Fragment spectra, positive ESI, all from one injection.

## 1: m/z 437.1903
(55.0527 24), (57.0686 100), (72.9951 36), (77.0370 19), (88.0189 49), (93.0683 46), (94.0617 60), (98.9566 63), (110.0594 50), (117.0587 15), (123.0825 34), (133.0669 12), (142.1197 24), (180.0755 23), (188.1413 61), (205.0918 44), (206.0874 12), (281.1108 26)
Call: Tentative composition C24H30NaO6+. A better scan would help confirm this. Some main peaks are unassigned, so the spectrum may be mixed. Retention time: 139 s.

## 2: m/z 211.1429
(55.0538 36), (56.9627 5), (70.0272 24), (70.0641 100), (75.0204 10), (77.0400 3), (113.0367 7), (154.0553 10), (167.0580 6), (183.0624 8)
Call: Ion C11H19N2O2+, likely [M+H]+ of C11H18N2O2; structure open. Retention time: 79 s.
Peak formulas, by exact mass: 55.0538 C4H7+; 70.0272 C3H4NO+; 70.0641 C4H8N+; 113.0367 C9H5+
Candidates for C11H18N2O2 [M+H]+, with the chance of each: Cyclo(proline-leucine), CC(C)CC1NC(=O)C2CCCN2C1=O: 0.29; something else: 0.71

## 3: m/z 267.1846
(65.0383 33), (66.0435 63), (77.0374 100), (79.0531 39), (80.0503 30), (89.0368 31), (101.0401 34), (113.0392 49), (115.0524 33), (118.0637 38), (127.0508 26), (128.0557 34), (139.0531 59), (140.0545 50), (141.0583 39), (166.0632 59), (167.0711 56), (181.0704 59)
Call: Composition C18H23N2+; not identified further. A better scan would help confirm this. Retention time: 109 s.
Peak formulas, by exact mass: 65.0383 C5H5+; 77.0374 C6H5+; 79.0531 C6H7+; 80.0503 C5H6N+; 89.0368 C7H5+; 113.0392 C9H5+; 115.0524 C9H7+; 118.0637 C8H8N+; 139.0531 C11H7+; 166.0632 C12H8N+

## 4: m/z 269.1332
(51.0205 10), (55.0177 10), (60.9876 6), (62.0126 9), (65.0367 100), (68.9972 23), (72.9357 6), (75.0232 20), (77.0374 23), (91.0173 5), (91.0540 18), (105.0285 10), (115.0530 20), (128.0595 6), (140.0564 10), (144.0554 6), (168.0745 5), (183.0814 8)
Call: Small ions: 55.0177 C3H3O+. Formula candidates: C9H21N2O7+ 0.09. Retention time: 104 s.

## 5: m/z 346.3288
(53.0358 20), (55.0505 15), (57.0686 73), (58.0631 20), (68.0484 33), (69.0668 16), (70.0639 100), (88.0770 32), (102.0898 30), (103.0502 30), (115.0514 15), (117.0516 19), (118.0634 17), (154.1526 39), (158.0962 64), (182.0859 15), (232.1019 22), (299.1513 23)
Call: Composition C20H44NO3+; not identified further. A better scan would help confirm this. Retention time: 136 s.

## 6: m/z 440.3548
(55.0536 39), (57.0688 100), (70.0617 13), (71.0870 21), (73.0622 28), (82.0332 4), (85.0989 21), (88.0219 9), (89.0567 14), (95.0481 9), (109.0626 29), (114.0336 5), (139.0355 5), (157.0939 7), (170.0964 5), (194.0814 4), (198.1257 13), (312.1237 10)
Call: Composition C22H50NO7+; not identified further. A better scan would help confirm this. Retention time: 145 s.

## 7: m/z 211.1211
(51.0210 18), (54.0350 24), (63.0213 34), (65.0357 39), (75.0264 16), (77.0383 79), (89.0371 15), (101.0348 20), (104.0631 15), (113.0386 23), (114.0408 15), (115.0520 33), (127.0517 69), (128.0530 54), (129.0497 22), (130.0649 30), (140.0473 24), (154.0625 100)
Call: Tentative composition C14H15N2+. A better scan would help confirm this. Some main peaks are unassigned, so the spectrum may be mixed. Retention time: 85 s.

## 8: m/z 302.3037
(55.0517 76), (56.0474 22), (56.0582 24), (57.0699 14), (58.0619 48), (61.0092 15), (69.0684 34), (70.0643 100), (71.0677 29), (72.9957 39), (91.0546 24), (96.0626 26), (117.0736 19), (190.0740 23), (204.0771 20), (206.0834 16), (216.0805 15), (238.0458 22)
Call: Tentative composition C18H40NO2+. Some main peaks are unassigned, so the spectrum may be mixed. Retention time: 137 s.

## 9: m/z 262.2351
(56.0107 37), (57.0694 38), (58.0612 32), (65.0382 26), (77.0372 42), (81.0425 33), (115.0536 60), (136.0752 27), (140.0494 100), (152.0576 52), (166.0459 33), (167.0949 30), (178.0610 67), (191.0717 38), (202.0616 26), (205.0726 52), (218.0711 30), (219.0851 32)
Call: Tentative composition C14H32NO3+. A better scan would help confirm this. Some main peaks are unassigned, so the spectrum may be mixed. Retention time: 87 s.

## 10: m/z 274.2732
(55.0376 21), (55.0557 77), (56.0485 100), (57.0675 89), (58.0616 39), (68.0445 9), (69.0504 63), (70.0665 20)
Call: Composition C16H36NO2+; not identified further. A better scan would help confirm this. Some main peaks are unassigned, so the spectrum may be mixed. Retention time: 118 s.

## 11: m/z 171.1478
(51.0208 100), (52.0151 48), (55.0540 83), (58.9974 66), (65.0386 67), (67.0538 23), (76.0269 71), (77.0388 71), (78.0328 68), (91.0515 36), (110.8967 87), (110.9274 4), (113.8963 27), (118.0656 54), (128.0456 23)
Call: Composition C9H19N2O+; not identified further. A better scan would help confirm this. Some main peaks are unassigned, so the spectrum may be mixed. Retention time: 96 s.

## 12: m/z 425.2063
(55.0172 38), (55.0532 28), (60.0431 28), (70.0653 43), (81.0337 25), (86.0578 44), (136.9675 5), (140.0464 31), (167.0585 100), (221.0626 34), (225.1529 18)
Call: Small ions: 70.0653 C4H8N+, 60.0431 C2H6NO+, 55.0532 C4H7+, 55.0172 C3H3O+. Retention time: 115 s.

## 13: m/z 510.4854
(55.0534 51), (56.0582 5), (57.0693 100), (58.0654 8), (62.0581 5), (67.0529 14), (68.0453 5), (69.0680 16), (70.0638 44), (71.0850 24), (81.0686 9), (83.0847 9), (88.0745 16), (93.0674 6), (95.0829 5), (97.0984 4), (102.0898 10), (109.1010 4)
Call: Formula candidates: C32H64NO3+ 0.83. Under C32H64NO3+: main product ions: 109.1010 C8H13+, 102.0898 C5H12NO+, 88.0745 C4H10NO+, 83.0847 C6H11+, 81.0686 C6H9+, 71.0850 C5H11+, 70.0638 C4H8N+, 67.0529 C5H7+, 58.0654 C3H8N+, 57.0693 C4H9+, 55.0534 C4H7+. Retention time: 175 s.

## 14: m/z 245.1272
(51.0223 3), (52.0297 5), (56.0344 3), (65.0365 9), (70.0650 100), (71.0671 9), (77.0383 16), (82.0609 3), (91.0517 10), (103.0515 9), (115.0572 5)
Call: [M+H]+ of C14H16N2O2; probably cyclo(L-Phe-D-Pro), O=C1NC(Cc2ccccc2)C(=O)N2CCCC12 or a near isomer. Retention time: 80 s.
Peak formulas, by exact mass: 70.0650 C4H8N+; 77.0383 C6H5+
Candidates for C14H16N2O2 [M+H]+, with the chance of each: cyclo(L-Phe-D-Pro), O=C1NC(Cc2ccccc2)C(=O)N2CCCC12: 0.70; something else: 0.30

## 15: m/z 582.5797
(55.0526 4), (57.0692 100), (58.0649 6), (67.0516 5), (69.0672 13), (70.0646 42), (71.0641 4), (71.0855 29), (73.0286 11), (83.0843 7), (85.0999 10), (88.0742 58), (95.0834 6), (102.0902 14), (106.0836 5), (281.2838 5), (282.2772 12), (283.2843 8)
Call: Formula candidates: C37H76NO3+ 0.81. Top candidate: [M+H]+ of C37H75NO3. Under C37H76NO3+: peaks explained: 282.2772 C18H36NO+, 281.2838 C19H37O+, 102.0902 C5H12NO+, 88.0742 C4H10NO+, 85.0999 C6H13+, 83.0843 C6H11+, 73.0286 C3H5O2+, 71.0855 C5H11+, 70.0646 C4H8N+, 58.0649 C3H8N+, 57.0692 C4H9+, 55.0526 C4H7+. Retention time: 153 s.

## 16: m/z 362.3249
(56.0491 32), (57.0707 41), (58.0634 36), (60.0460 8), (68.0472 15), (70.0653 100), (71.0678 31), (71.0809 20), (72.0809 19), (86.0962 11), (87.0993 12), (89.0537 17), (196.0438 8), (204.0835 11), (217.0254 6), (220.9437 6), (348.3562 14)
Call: Ion C20H44NO4+, likely [M+H]+ of C20H43NO4; structure open. Class: Organonitrogen compounds. A better scan would help confirm this. Retention time: 122 s.
Peak formulas, by exact mass: 56.0491 C3H6N+; 57.0707 C4H9+; 58.0634 C3H8N+; 70.0653 C4H8N+; 72.0809 C4H10N+; 86.0962 C5H12N+

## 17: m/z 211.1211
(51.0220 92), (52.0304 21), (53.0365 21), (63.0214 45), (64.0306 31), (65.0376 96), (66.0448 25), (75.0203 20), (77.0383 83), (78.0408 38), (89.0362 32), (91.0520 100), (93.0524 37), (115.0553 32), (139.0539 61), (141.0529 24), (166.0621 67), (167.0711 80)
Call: Ion C14H15N2+, likely [M+H]+ of C14H14N2; structure open. Retention time: 113 s.
Peak formulas, by exact mass: 51.0220 C4H3+; 63.0214 C5H3+; 65.0376 C5H5+; 77.0383 C6H5+; 115.0553 C9H7+; 139.0539 C11H7+
Candidates for C14H14N2 [M+H]+, with the chance of each: N,N-diphenylaziridin-1-amine, c1ccc(N(c2ccccc2)N2CC2)cc1: 0.07; 2-ethenyl-1,1-diphenylhydrazine, C=CNN(c1ccccc1)c1ccccc1: 0.05; something else: 0.88

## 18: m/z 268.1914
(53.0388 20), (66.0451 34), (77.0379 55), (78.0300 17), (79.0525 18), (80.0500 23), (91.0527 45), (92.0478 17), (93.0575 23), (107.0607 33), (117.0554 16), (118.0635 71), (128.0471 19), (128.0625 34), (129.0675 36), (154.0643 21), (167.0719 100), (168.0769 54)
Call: Small ions: 80.0500 C5H6N+, 53.0388 C4H5+. Retention time: 117 s.

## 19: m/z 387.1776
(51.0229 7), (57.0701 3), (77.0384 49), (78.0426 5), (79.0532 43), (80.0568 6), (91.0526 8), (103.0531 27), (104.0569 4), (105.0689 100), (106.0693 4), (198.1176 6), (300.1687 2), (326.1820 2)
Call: Small ions: 77.0384 C6H5+, 51.0229 C4H3+. Retention time: 126 s.

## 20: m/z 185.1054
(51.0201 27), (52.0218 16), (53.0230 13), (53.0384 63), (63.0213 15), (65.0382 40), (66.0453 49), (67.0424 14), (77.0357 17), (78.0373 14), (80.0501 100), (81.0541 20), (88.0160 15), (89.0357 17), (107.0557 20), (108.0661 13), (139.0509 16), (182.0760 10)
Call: Ion C12H13N2+, likely [M+H]+ of C12H12N2; structure open. A better scan would help confirm this. Retention time: 113 s.
Peak formulas, by exact mass: 53.0384 C4H5+; 63.0213 C5H3+; 65.0382 C5H5+; 80.0501 C5H6N+
Candidates for C12H12N2 [M+H]+, with the chance of each: N-Phenyl-1,4-benzenediamine, Nc1ccc(Nc2ccccc2)cc1: 0.20; 2-N-phenylbenzene-1,2-diamine, Nc1ccccc1Nc1ccccc1: 0.04; something else: 0.76

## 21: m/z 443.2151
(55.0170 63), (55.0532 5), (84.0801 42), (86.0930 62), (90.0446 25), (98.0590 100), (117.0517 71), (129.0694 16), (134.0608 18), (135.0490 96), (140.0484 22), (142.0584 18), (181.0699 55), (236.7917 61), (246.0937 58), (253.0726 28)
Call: Small ions: 84.0801 C5H10N+, 55.0170 C3H3O+. Retention time: 95 s.

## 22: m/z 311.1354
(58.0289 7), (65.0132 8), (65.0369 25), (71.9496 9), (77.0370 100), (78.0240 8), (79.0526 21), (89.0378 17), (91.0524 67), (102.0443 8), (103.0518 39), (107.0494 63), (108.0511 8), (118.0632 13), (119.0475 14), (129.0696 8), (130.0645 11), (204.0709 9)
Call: [M+H]+ of C18H18N2O3; a weak lead is cyclo(L-Tyr-Phe), O=C1NC(Cc2ccc(O)cc2)C(=O)NC1Cc1ccccc1 or something close to it. Class: Carboxylic acids and derivatives. Retention time: 78 s.
Peak formulas, by exact mass: 58.0289 C2H4NO+; 65.0132 C3HN2+; 65.0369 C5H5+; 77.0370 C6H5+; 79.0526 C6H7+; 89.0378 C7H5+; 91.0524 C7H7+; 107.0494 C7H7O+; 118.0632 C8H8N+; 119.0475 C8H7O+; 129.0696 C10H9+; 130.0645 C9H8N+
Candidates for C18H18N2O3 [M+H]+, with the chance of each: cyclo(L-Tyr-Phe), O=C1NC(Cc2ccc(O)cc2)C(=O)NC1Cc1ccccc1: 0.33; something else: 0.67

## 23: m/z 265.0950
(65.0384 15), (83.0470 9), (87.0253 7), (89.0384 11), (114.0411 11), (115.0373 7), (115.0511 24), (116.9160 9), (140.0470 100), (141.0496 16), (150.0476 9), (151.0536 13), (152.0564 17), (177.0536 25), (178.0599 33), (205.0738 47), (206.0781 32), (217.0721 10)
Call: Tentative composition C16H13N2O2+. A better scan would help confirm this. Some main peaks are unassigned, so the spectrum may be mixed. Retention time: 79 s.

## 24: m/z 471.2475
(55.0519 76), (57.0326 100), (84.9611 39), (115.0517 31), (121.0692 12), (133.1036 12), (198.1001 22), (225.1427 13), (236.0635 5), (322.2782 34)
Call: Tentative composition C26H35N2O6+. Retention time: 111 s.

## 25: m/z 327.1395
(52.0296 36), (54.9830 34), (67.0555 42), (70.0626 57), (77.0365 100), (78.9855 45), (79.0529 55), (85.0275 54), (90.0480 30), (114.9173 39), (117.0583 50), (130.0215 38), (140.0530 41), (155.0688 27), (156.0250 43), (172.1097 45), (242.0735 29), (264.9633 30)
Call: Small ions: 67.0555 C5H7+. Retention time: 102 s.

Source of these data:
Sample origin: Antarctic bacteria
Mass spectrometer: Agilent QTOF
This injection: medium: IMA; treatment: lipopolysaccharide (LPS)
Project: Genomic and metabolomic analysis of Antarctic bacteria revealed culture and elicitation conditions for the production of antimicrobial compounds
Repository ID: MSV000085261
